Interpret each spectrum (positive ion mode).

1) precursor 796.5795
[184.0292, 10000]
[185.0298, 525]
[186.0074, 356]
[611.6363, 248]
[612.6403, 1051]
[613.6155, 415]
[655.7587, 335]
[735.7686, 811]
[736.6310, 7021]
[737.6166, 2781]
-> Tentative composition C45H83NO8P+. It comes off at 54.6 min.

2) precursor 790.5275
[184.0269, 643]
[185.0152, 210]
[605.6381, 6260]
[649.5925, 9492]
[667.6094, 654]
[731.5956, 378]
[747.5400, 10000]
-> Tentative composition C43H78NNaO8P+. This scan alone may not settle the call. Much of the strong signal is not assigned to this ion. It comes off at 56.9 min.

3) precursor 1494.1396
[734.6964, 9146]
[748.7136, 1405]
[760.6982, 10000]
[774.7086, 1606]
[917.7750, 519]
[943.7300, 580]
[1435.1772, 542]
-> Tentative composition C80H164N2NaO16P2+. Another ion of the same compound would help confirm this. Much of the strong signal is not assigned to this ion. It comes off at 55.1 min.

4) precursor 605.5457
[135.0607, 981]
[137.1036, 543]
[149.0617, 672]
[151.1482, 657] "C11H19+"
[165.0892, 423]
[247.2195, 2094]
[249.2235, 532]
[265.2523, 10000] "C18H33O+"
[267.1849, 3519]
[321.2946, 1874]
[341.3670, 846]
[531.6104, 1691]
[549.6136, 642]
[587.7066, 665]
-> Tentative composition C39H73O4+. It comes off at 55.1 min.

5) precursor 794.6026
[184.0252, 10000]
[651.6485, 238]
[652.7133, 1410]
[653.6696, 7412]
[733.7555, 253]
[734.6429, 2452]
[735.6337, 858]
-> Tentative composition C46H85NO7P+. This scan alone may not settle the call. Much of the strong signal is not assigned to this ion. It comes off at 56.6 min.

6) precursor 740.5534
[146.9816, 1925] "C2H5NaO4P+"
[184.0730, 414]
[535.5074, 2988]
[536.5104, 393]
[557.4893, 1371] "C35H66NaO3+"
[599.5016, 282]
[681.4809, 10000] "C37H71NaO7P+ (C3H9N lost)"
[682.4843, 1249]
[740.5550, 2903] "C40H80NNaO7P+ (precursor)"
-> A weak lead: PC O-32:1, C40H80NO7P, [M+Na]+. It comes off at 54.6 min.

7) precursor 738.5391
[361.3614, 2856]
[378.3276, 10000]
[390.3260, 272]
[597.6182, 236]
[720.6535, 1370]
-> Ion formula C42H77NO7P+; adduct and structure open. Likely class: Glycerophospholipids. This scan alone may not settle the call. It comes off at 56.4 min.

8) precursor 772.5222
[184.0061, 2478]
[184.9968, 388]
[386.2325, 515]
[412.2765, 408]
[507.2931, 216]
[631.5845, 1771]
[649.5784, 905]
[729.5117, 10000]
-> Tentative composition C43H76NNaO7P+. This scan alone may not settle the call. It comes off at 55.9 min.

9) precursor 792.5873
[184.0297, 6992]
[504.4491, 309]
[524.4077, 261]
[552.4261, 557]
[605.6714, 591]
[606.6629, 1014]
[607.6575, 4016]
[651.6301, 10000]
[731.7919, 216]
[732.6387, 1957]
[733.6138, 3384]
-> A weak lead: PC 38:4, C46H84NO8P, [M+H-H2O]+. This scan alone may not settle the call. It comes off at 56.0 min.

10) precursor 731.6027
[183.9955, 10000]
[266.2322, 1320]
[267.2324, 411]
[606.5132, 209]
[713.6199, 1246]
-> Ion formula C41H84N2O6P+; adduct and structure open. This scan alone may not settle the call. It comes off at 54.7 min.

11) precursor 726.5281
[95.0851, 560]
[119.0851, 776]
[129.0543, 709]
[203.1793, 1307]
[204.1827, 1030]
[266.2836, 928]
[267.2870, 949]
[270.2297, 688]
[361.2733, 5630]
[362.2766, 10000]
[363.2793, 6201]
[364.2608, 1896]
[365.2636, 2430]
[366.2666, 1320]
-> Fragments with one fitting formula: 129.0543 C6H9O3+, 119.0851 C9H11+, 95.0851 C7H11+. No formula scored well. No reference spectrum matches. It comes off at 55.3 min.

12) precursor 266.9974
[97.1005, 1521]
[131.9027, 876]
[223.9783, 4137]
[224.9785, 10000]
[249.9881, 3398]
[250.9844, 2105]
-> Reads as inorganic or metal-containing ion. This scan alone may not settle the call. It comes off at 55.7 min.

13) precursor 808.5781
[95.0852, 552] "C7H11+"
[97.1008, 313]
[109.1009, 374]
[121.1010, 372]
[135.1167, 404] "C10H15+"
[146.9816, 10000] "C2H5NaO4P+"
[184.0731, 1836]
[265.2524, 681] "C18H33O+"
[467.2526, 819] "C23H41NaO6P+"
[504.3445, 247]
[603.5340, 2620]
[604.5378, 669]
[625.5159, 2075]
[626.5190, 530]
-> A weak lead: PC 36:2, C44H84NO8P, [M+Na]+. This scan alone may not settle the call. It comes off at 55.8 min.

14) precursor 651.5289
[145.0206, 770]
[157.0421, 826]
[159.0482, 845]
[169.0474, 938]
[171.0631, 990]
[183.0405, 916]
[185.0617, 903]
[197.0686, 930]
[199.0714, 928]
[201.1135, 986]
[211.0799, 958]
[267.2315, 1091] "C17H31O2+"
[341.3207, 10000] "C25H41+"
[367.3093, 1176]
-> Likely formula C43H72O5 ([M+H-H2O]+, ion C43H71O4+). This scan alone may not settle the call. It comes off at 56.2 min.

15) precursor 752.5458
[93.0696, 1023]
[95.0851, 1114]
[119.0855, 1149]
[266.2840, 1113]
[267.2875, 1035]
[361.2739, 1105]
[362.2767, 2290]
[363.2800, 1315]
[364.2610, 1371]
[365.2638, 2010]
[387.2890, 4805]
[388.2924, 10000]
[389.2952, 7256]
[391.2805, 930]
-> Tentative composition C43H77NO7P+. What was isolated is the M+2 isotope of that ion. It comes off at 55.7 min.

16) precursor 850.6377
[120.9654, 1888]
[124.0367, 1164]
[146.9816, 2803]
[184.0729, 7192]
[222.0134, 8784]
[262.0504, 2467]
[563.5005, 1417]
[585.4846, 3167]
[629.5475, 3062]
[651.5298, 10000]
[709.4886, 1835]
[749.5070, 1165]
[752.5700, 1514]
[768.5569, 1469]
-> No formula scored well. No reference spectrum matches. It comes off at 54.6 min.

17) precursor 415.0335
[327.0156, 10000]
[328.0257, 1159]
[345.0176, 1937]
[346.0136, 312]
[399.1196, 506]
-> Reads as inorganic or metal-containing ion. This scan alone may not settle the call. It comes off at 55.6 min.

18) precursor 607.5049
[91.0538, 1104] "C7H7+"
[93.0694, 2236] "C7H9+"
[95.0850, 5537] "C7H11+"
[97.0643, 2113] "C6H9O+"
[97.1007, 2544] "C7H13+"
[107.0851, 2147] "C8H11+"
[109.1008, 3154] "C8H13+"
[111.1164, 1119] "C8H15+"
[121.1009, 3196] "C9H13+"
[123.1165, 1353] "C9H15+"
[131.0850, 1072] "C10H11+"
[135.1165, 2534] "C10H15+"
[279.2675, 10000] "C19H35O+"
[607.4994, 2666]
-> Tentative composition C41H67O3+. It comes off at 54.8 min.

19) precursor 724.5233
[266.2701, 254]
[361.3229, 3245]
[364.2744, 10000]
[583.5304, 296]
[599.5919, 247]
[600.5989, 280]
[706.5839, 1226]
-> Tentative composition C41H75NO7P+. This scan alone may not settle the call. It comes off at 56.0 min.

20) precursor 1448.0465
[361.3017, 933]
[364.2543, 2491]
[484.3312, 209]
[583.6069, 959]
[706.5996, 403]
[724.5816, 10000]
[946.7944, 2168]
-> Tentative composition C82H149N2O14P2+. Another ion of the same compound would help confirm this. Much of the strong signal is not assigned to this ion. It comes off at 55.4 min.

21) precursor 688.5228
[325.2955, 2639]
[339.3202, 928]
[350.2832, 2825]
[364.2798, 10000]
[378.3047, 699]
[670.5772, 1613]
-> Ion formula C38H75NO7P+; adduct and structure open. This scan alone may not settle the call. It comes off at 56.4 min.

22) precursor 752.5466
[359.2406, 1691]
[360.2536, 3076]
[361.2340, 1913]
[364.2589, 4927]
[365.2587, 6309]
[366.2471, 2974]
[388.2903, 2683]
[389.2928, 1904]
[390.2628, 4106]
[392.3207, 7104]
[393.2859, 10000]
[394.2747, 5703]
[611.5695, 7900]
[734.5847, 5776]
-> Tentative composition C43H77NO7P+. What was isolated is the M+2 isotope of that ion. It comes off at 56.7 min.

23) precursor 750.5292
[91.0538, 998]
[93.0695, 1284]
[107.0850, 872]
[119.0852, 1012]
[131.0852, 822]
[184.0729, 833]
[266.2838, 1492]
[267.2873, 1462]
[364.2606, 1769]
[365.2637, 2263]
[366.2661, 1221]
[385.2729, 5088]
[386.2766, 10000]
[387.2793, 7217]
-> Fragments with one fitting formula: 131.0852 C10H11+, 119.0852 C9H11+, 107.0850 C8H11+, 93.0695 C7H9+, 91.0538 C7H7+. No formula scored well. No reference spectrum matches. It comes off at 54.7 min.

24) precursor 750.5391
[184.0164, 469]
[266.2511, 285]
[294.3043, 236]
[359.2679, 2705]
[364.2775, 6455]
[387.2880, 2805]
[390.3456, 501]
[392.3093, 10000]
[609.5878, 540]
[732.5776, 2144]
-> Tentative composition C43H77NO7P+. This scan alone may not settle the call. It comes off at 56.7 min.

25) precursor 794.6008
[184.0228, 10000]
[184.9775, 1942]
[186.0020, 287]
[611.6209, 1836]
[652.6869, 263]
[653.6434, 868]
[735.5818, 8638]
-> Tentative composition C46H85NO7P+. This scan alone may not settle the call. It comes off at 54.5 min.

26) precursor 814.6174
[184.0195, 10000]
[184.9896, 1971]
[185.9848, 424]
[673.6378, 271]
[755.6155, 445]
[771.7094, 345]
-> Tentative composition C46H87NO8P+. What was isolated is the M+2 isotope of that ion. It comes off at 56.8 min.

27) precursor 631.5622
[95.0851, 4790] "C7H11+"
[97.1007, 1433] "C7H13+"
[109.1008, 3401] "C8H13+"
[111.1164, 953] "C8H15+"
[121.1008, 1177] "C9H13+"
[123.1165, 1952] "C9H15+"
[133.1009, 888] "C10H13+"
[137.1323, 917] "C10H17+"
[161.1322, 1204] "C12H17+"
[267.2678, 923] "C18H35O+"
[273.2573, 1104] "C20H33+"
[341.3041, 10000] "C21H41O3+"
[395.3145, 1149] "C24H43O4+"
[631.5652, 7949] "C41H75O4+ (precursor)"
-> Likely formula C41H76O5 ([M+H-H2O]+, ion C41H75O4+). It comes off at 54.5 min.

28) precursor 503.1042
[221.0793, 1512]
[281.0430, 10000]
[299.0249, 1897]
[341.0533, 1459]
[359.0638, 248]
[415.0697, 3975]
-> Reads as siloxane background ion. This scan alone may not settle the call. It comes off at 55.7 min.

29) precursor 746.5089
[95.0851, 343]
[120.9659, 2017]
[121.1009, 281]
[124.9996, 664]
[145.9975, 274]
[164.0081, 1271] "C2H8NNaO4P+"
[176.9922, 313]
[184.0730, 10000]
[185.0766, 946]
[186.0773, 402]
[279.2678, 742] "C19H35O+"
[417.2372, 233]
[463.2214, 604] "C23H37NaO6P+"
[605.4893, 419] "C39H66NaO3+"
-> Tentative composition C41H74NNaO7P+. It comes off at 55.6 min.

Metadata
Sample origin: Homo sapiens
MS platform: LTQ Orbitrap Velos
Sample: treatment: mock infection; time: 3 hours; material: Calu-3 2B4 cells; method: lipidomics, positive mode
Study: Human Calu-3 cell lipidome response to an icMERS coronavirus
